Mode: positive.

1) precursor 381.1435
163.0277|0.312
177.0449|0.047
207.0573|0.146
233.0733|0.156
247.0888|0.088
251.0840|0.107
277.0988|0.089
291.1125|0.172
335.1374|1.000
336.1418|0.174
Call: Best ion formula, uncertain: C21H21N2O5+. tR 124 s.
Peak formulas, by exact mass: 207.0573: C13H7N2O+; 233.0733: C15H9N2O+; 247.0888: C16H11N2O+; 277.0988: C17H13N2O2+; 291.1125: C18H15N2O2+; 335.1374: C20H19N2O3+

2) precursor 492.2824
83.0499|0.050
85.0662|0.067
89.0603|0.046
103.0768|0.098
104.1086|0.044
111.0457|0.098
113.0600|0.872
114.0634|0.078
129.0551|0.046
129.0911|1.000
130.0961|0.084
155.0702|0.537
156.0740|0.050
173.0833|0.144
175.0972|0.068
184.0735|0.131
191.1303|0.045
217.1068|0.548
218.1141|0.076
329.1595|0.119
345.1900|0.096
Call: By mass alone: 111.0457 C6H7O2+, 103.0768 C5H11O2+, 85.0662 C5H9O+. No confident formula. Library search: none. tR 345 s.

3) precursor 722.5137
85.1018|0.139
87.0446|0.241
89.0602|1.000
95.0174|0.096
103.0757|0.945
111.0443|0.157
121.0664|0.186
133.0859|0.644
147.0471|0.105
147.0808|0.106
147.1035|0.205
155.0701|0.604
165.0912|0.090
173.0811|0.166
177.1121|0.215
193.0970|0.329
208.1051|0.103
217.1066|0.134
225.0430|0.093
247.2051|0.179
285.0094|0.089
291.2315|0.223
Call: By mass alone: 89.0602 C4H9O2+, 87.0446 C4H7O2+, 85.1018 C6H13+. Commonly read as 89.0602 (polyethylene glycol unit), though other structures fit. No confident formula. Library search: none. tR 411 s.

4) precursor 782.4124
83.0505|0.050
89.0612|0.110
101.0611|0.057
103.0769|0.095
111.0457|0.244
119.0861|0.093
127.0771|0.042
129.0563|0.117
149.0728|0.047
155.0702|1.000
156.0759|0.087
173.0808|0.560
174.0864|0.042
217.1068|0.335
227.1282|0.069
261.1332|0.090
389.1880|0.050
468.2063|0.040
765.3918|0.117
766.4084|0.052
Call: Precursor loses NH3 to 765.3918. By mass alone: 119.0861 C9H11+, 111.0457 C6H7O2+, 103.0769 C5H11O2+, 101.0611 C5H9O2+, 89.0612 C4H9O2+, 83.0505 C5H7O+. No confident formula. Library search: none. tR 320 s.

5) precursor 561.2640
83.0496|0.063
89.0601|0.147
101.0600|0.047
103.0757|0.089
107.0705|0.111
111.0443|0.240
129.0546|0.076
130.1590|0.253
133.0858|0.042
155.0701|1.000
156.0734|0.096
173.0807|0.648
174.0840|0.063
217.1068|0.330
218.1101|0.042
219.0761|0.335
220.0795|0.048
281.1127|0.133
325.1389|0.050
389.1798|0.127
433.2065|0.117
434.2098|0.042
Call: By mass alone: 130.1590 C8H20N+, 107.0705 C4H11O3+, 89.0601 C4H9O2+. No confident formula. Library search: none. tR 247 s.

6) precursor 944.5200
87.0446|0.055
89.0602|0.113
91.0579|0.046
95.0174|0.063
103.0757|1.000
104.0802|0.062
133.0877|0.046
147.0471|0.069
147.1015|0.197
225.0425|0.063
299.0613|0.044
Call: By mass alone: 89.0602 C4H9O2+, 87.0446 C4H7O2+. No confident formula. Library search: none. tR 625 s.

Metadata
Organism or sample type: Homo sapiens
Mass spectrometer: Q Exactive
Preparation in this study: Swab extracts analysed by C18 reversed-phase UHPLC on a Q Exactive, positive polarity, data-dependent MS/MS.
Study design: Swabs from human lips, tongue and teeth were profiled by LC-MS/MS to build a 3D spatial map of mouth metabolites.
Method: C18 RP-UHPLC, Q Exactive, positive mode
Material: mouth swab
Data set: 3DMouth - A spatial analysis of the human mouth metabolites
Tags: Human, Swab, Mouth, Teeth
MassIVE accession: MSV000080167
